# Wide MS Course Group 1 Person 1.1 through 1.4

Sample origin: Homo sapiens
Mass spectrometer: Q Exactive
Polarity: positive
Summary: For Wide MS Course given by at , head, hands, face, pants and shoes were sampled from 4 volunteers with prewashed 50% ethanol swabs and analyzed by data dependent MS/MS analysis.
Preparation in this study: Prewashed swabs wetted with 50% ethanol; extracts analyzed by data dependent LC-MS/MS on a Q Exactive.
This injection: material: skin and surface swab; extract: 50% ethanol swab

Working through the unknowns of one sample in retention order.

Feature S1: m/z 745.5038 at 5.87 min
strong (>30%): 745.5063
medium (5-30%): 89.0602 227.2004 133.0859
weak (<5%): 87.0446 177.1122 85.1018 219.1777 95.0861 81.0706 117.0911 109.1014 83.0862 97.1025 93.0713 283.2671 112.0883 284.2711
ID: Ion C38H74NaO12+, likely [M+Na]+ of C38H74O12; structure open. Another ion of the same compound would help confirm this. (p = 0.82).
Assigned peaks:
- m/z 745.5063 precursor
- m/z 227.2004 C14H27O2+
- m/z 177.1122 C8H17O4+
- m/z 117.0911 C6H13O2+
- m/z 109.1014 C8H13+
- m/z 95.0861 C7H11+
- m/z 89.0602 C4H9O2+
- m/z 87.0446 C4H7O2+
- m/z 85.1018 C6H13+
- m/z 83.0862 C6H11+
- m/z 81.0706 C6H9+

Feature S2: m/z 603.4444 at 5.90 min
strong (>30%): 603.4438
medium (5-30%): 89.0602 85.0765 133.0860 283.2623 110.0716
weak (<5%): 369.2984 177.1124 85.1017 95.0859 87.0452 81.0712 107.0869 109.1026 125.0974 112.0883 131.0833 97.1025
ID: Ion C31H64NaO9+, likely [M+Na]+ of C31H64O9; structure open. Another ion of the same compound would help confirm this. (p = 0.86).
Assigned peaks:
- m/z 603.4438 precursor
- m/z 369.2984 C20H42NaO4+
- m/z 283.2623 C18H35O2+
- m/z 95.0859 C7H11+
- m/z 85.1017 C6H13+

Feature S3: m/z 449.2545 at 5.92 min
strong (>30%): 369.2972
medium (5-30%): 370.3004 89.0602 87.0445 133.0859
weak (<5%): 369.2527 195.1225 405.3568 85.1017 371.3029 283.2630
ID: Likely 2-[2-(2-tetradecoxyethoxy)ethoxy]ethyl hydrogen sulfate, CCCCCCCCCCCCCCOCCOCCOCCOS(=O)(=O)O or a close isomer (C20H42O7S, [M+Na]+). Likely class: Organic sulfuric acids and derivatives. (p = 0.77).
Assigned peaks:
- m/z 369.2972 C20H42NaO4+ loss of SO3
- m/z 89.0602 C4H9O2+
- m/z 87.0445 C4H7O2+
Candidates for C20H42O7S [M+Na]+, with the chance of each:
- 2-[2-(2-tetradecoxyethoxy)ethoxy]ethyl hydrogen sulfate, CCCCCCCCCCCCCCOCCOCCOCCOS(=O)(=O)O: 77%
- other: 23%

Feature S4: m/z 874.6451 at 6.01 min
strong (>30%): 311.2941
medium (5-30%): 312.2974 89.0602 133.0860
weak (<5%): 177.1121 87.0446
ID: Ion C44H92NO15+, likely [M+NH4]+ of C44H88O15; structure open. (p = 0.89).
Assigned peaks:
- m/z 311.2941 C20H39O2+
- m/z 89.0602 C4H9O2+
Candidates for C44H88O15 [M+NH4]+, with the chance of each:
- CCCCCCCCCCCCCCCCCC(=O)OCCOCCOCCOCCOCCOCCOCCOCCOCCOCCOCCOCCOCCO (in silico): 22%
- other: 78%

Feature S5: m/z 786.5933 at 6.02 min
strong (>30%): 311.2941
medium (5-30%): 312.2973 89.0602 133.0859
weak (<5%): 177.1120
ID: [M+NH4]+ of C40H80O13; a weak lead is CCCCCCCCCCCCCCCCCC(=O)OCCOCCOCCOCCOCCOCCOCCOCCOCCOCCOCCO or something close to it. Likely class: Fatty Acyls. (p = 0.68).
Assigned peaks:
- m/z 311.2941 C20H39O2+
- m/z 89.0602 C4H9O2+
Candidates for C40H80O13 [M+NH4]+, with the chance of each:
- CCCCCCCCCCCCCCCCCC(=O)OCCOCCOCCOCCOCCOCCOCCOCCOCCOCCOCCO: 68%
- other: 32%

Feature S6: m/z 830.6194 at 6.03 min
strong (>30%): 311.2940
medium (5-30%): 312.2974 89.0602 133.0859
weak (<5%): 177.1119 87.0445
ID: Likely CCCCCCCCCCCCCCCCCC(=O)OCCOCCOCCOCCOCCOCCOCCOCCOCCOCCOCCOCCO or a close isomer (C42H84O14, [M+NH4]+). Likely class: Fatty Acyls. (p = 0.73).
Assigned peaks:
- m/z 311.2940 C20H39O2+
- m/z 89.0602 C4H9O2+
Candidates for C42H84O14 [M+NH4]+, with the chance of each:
- CCCCCCCCCCCCCCCCCC(=O)OCCOCCOCCOCCOCCOCCOCCOCCOCCOCCOCCOCCO: 73%
- other: 27%

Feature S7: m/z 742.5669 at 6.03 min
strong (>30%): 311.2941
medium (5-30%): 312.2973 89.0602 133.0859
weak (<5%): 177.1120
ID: [M+NH4]+ of C38H76O12; a weak lead is CCCCCCCCCCCCCCCCCC(=O)OCCOCCOCCOCCOCCOCCOCCOCCOCCOCCO or something close to it. Likely class: Fatty Acyls. (p = 0.69).
Assigned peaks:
- m/z 311.2941 C20H39O2+
- m/z 89.0602 C4H9O2+
Candidates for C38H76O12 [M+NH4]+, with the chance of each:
- CCCCCCCCCCCCCCCCCC(=O)OCCOCCOCCOCCOCCOCCOCCOCCOCCOCCO: 69%
- other: 31%

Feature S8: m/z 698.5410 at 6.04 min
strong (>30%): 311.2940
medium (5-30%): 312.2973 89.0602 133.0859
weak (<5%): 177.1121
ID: Likely CCCCCCCCCCCCCCCCCC(=O)OCCOCCOCCOCCOCCOCCOCCOCCOCCO or a close isomer (C36H72O11, [M+NH4]+). Likely class: Fatty Acyls. (p = 0.74).
Assigned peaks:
- m/z 311.2940 C20H39O2+
- m/z 89.0602 C4H9O2+
Candidates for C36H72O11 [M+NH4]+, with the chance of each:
- CCCCCCCCCCCCCCCCCC(=O)OCCOCCOCCOCCOCCOCCOCCOCCOCCO: 74%
- other: 26%

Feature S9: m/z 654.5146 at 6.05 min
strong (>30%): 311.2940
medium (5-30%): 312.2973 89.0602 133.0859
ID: Likely CCCCCCCCCCCCCCCCCC(=O)OCCOCCOCCOCCOCCOCCOCCOCCO or a close isomer (C34H68O10, [M+NH4]+). Likely class: Fatty Acyls. (p = 0.74).
Assigned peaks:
- m/z 311.2940 C20H39O2+
Candidates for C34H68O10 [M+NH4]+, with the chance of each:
- CCCCCCCCCCCCCCCCCC(=O)OCCOCCOCCOCCOCCOCCOCCOCCO: 74%
- other: 26%

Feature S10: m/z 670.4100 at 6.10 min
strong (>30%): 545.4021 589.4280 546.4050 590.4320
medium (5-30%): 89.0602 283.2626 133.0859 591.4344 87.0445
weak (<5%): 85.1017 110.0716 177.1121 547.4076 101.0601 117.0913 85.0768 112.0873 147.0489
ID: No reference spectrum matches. No confident formula. Fragments with one fitting formula: 89.0602 C4H9O2+, 87.0445 C4H7O2+. Possible markers: 89.0602 (polyethylene glycol unit).

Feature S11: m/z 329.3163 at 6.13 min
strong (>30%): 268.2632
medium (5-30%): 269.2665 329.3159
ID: Likely N,N-dimethyl-3-(tetradecanoylamino)propan-1-amine oxide, CCCCCCCCCCCCCC(=O)NCCC[N+](C)(C)[O-] or a close isomer (C19H40N2O2, [M+H]+). Likely class: Fatty Acyls. (p = 0.72).
Assigned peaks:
- m/z 329.3159 precursor
- m/z 268.2632 C17H34NO+ loss of C2H7NO
Candidates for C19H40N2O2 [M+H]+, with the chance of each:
- N,N-dimethyl-3-(tetradecanoylamino)propan-1-amine oxide, CCCCCCCCCCCCCC(=O)NCCC[N+](C)(C)[O-]: 72%
- other: 28%

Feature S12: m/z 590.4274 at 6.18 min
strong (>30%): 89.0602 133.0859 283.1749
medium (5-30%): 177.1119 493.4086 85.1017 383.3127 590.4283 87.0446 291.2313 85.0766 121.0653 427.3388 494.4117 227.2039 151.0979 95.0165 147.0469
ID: Ion C31H60NO9+, likely [M+NH4]+ of C31H56O9; structure open. (p = 0.75).
Assigned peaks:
- m/z 590.4283 precursor
- m/z 493.4086 C27H57O7+ loss of C4H3NO2
- m/z 291.2313 C19H31O2+
- m/z 283.1749 C12H27O7+
- m/z 121.0653 C8H9O+
- m/z 87.0446 C4H7O2+
- m/z 85.1017 C6H13+
Candidates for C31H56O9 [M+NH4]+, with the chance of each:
- CCCCCCCCCc1ccc(OCCOCCOCCOCCOCCOCCOCCOCCO)cc1: 48%
- other: 52%

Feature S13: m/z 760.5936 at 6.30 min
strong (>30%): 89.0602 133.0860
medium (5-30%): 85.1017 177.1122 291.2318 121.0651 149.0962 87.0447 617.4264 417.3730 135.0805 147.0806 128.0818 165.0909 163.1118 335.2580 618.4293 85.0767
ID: Ion C42H82NO10+, likely [M+NH4]+ of C42H78O10; structure open. Likely class: Phenol ethers. (p = 0.90).
Assigned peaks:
- m/z 617.4264 C33H61O10+
- m/z 417.3730 C28H49O2+
- m/z 335.2580 C21H35O3+
- m/z 291.2318 C19H31O2+
- m/z 165.0909 C10H13O2+
- m/z 163.1118 C11H15O+
- m/z 149.0962 C10H13O+
- m/z 147.0806 C10H11O+
- m/z 135.0805 C9H11O+
- m/z 121.0651 C8H9O+
- m/z 87.0447 C4H7O2+
- m/z 85.1017 C6H13+
Candidates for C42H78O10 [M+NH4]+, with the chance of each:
- CCCCCCCCCCCCCCCCCCc1ccc(OCCOCCOCCOCCOCCOCCOCCOCCOCCO)cc1: 12%
- CCCCCCCCCc1cccc(CCCCCCCCC)c1OCCOCCOCCOCCOCCOCCOCCOCCOCCO: 7%
- CCCCCCCCCc1ccc(OCCOCCOCCOCCOCCOCCOCCOCCOCCO)c(CCCCCCCCC)c1: 6%
- other: 75%

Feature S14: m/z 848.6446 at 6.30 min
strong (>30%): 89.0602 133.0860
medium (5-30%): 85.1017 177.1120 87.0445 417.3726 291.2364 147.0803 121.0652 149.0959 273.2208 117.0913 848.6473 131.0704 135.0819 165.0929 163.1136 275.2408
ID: [M+NH4]+ of C46H86O12; a weak lead is CCCCCCCCCCCCCCCCCCc1ccc(OCCOCCOCCOCCOCCOCCOCCOCCOCCOCCOCCO)cc1 or something close to it. (p = 0.56).
Assigned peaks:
- m/z 848.6473 precursor
- m/z 417.3726 C28H49O2+
- m/z 273.2208 C19H29O+
- m/z 149.0959 C10H13O+
- m/z 147.0803 C10H11O+
- m/z 131.0704 C6H11O3+
- m/z 121.0652 C8H9O+
- m/z 117.0913 C6H13O2+
- m/z 87.0445 C4H7O2+
- m/z 85.1017 C6H13+
Candidates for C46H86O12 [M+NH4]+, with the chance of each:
- CCCCCCCCCCCCCCCCCCc1ccc(OCCOCCOCCOCCOCCOCCOCCOCCOCCOCCOCCO)cc1: 56%
- other: 44%

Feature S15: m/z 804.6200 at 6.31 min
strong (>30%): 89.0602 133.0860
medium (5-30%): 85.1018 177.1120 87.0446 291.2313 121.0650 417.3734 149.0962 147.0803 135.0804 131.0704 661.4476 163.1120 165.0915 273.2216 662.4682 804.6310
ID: [M+NH4]+ of C44H82O11; a weak lead is CCCCCCCCCCCCCCCCCCc1ccc(OCCOCCOCCOCCOCCOCCOCCOCCOCCOCCO)cc1 or something close to it. (p = 0.51).
Assigned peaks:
- m/z 417.3734 C28H49O2+
- m/z 291.2313 C19H31O2+
- m/z 273.2216 C19H29O+
- m/z 165.0915 C10H13O2+
- m/z 163.1120 C11H15O+
- m/z 149.0962 C10H13O+
- m/z 147.0803 C10H11O+
- m/z 135.0804 C9H11O+
- m/z 131.0704 C6H11O3+
- m/z 121.0650 C8H9O+
- m/z 87.0446 C4H7O2+
- m/z 85.1018 C6H13+
Candidates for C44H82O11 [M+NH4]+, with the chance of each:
- CCCCCCCCCCCCCCCCCCc1ccc(OCCOCCOCCOCCOCCOCCOCCOCCOCCOCCO)cc1: 32%
- other: 68%

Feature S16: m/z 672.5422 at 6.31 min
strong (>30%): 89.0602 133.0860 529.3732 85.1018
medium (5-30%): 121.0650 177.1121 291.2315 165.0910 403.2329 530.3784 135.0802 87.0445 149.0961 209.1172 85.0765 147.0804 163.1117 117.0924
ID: [M+NH4]+ of C38H70O8; a weak lead is CCCCCCCCCCCCCCCCCCc1ccc(OCCOCCOCCOCCOCCOCCOCCO)cc1 or something close to it. (p = 0.52).
Assigned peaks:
- m/z 529.3732 C29H53O8+
- m/z 403.2329 C20H35O8+
- m/z 291.2315 C19H31O2+
- m/z 209.1172 C12H17O3+
- m/z 165.0910 C10H13O2+
- m/z 163.1117 C11H15O+
- m/z 149.0961 C10H13O+
- m/z 147.0804 C10H11O+
- m/z 135.0802 C9H11O+
- m/z 121.0650 C8H9O+
- m/z 87.0445 C4H7O2+
- m/z 85.1018 C6H13+
Candidates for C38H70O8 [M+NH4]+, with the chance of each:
- CCCCCCCCCCCCCCCCCCc1ccc(OCCOCCOCCOCCOCCOCCOCCO)cc1: 23%
- CCCCCCCCCOCCOCCOCCOCCOCCOCCOCCOc1ccc(CCCCCCCCC)cc1 (in silico): 3%
- other: 74%

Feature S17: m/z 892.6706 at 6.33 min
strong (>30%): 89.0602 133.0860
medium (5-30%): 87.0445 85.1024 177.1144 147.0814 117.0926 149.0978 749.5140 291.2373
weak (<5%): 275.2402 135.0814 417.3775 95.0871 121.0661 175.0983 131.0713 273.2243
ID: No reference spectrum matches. No confident formula. Fragments with one fitting formula: 89.0602 C4H9O2+, 87.0445 C4H7O2+. Possible markers: 89.0602 (polyethylene glycol unit).

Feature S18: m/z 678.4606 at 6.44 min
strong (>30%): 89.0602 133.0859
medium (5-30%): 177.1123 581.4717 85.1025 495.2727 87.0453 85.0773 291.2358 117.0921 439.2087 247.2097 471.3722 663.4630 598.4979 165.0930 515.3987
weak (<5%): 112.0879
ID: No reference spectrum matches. No confident formula. Fragments with one fitting formula: 89.0602 C4H9O2+. Possible markers: 89.0602 (polyethylene glycol unit).

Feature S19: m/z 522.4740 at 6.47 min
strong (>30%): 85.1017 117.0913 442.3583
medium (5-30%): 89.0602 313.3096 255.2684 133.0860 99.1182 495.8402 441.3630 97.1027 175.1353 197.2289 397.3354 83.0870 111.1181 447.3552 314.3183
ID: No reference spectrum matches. No confident formula. Fragments with one fitting formula: 117.0913 C6H13O2+, 89.0602 C4H9O2+, 85.1017 C6H13+. Possible markers: 89.0602 (polyethylene glycol unit).

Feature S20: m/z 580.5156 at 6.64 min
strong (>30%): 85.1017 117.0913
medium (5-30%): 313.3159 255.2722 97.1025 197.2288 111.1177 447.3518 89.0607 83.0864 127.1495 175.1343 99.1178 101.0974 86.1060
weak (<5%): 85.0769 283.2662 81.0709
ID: Ion C32H70NO7+, likely [M+NH4]+ of C32H66O7; structure open. Likely class: Organooxygen compounds. This scan alone may not settle the call. (p = 0.74).
Assigned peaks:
- m/z 117.0913 C6H13O2+
- m/z 111.1177 C8H15+
- m/z 99.1178 C7H15+
- m/z 85.1017 C6H13+
- m/z 83.0864 C6H11+
Candidates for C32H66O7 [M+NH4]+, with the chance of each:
- CCCCCCCCCCOCCOCCOCCOCCOCCOCCOCCCCCCCCCC: 7%
- CCCCCCCCCCCCCCCCCCCCOCCOCCOCCOCCOCCOCCO (in silico): 7%
- other: 86%

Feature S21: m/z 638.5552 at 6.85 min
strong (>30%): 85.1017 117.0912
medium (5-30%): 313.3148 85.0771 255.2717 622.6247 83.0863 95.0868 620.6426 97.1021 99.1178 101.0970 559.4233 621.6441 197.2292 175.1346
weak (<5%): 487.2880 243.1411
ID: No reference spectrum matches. No confident formula. Fragments with one fitting formula: 117.0912 C6H13O2+, 85.1017 C6H13+, 83.0863 C6H11+.

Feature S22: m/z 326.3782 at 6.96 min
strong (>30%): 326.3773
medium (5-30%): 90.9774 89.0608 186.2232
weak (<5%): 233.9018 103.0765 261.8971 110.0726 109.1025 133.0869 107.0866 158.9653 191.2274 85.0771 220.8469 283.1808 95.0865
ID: Best ion formula, uncertain: C22H48N+. This scan alone may not settle the call.

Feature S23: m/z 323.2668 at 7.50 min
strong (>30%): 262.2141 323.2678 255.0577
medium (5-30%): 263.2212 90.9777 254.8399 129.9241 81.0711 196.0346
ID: Likely lauramidopropyl dimethylamine oxide, CCCCCCCCCCCC(=O)NCCC[N+](C)(C)[O-] or a close isomer (C17H36N2O2, [M+Na]+). Likely class: Fatty Acyls. Another ion of the same compound would help confirm this. (p = 0.71).
Assigned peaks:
- m/z 323.2678 precursor
- m/z 262.2141 C15H29NNaO+ loss of C2H7NO

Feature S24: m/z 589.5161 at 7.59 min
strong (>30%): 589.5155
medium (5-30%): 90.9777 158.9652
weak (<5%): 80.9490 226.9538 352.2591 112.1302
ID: Reads as inorganic or metal-containing ion. (p = 0.65)

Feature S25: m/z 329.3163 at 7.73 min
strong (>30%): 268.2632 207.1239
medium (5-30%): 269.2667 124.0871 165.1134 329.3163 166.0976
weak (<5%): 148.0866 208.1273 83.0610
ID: [M+H]+ of C19H40N2O2; a weak lead is N,N-dimethyl-3-(tetradecanoylamino)propan-1-amine oxide, CCCCCCCCCCCCCC(=O)NCCC[N+](C)(C)[O-] or something close to it.

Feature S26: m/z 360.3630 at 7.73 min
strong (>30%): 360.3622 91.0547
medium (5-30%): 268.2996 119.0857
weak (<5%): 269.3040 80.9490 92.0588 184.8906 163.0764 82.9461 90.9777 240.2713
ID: Likely Cetalkonium, CCCCCCCCCCCCCCCC[N+](C)(C)Cc1ccccc1 or a close isomer (C25H46N, [M]+). Likely class: Benzene and substituted derivatives. This scan alone may not settle the call. (p = 0.89).
Assigned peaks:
- m/z 360.3622 precursor
- m/z 268.2996 C18H38N+ loss of C7H8
- m/z 119.0857 C9H11+
- m/z 91.0547 C7H7+
Candidates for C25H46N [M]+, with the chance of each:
- Cetalkonium, CCCCCCCCCCCCCCCC[N+](C)(C)Cc1ccccc1: 89%
- other: 11%

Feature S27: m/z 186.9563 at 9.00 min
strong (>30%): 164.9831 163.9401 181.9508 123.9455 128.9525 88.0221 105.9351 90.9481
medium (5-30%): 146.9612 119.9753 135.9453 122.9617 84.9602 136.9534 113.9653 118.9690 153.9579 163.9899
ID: Reads as inorganic or metal-containing ion. (p = 0.80)
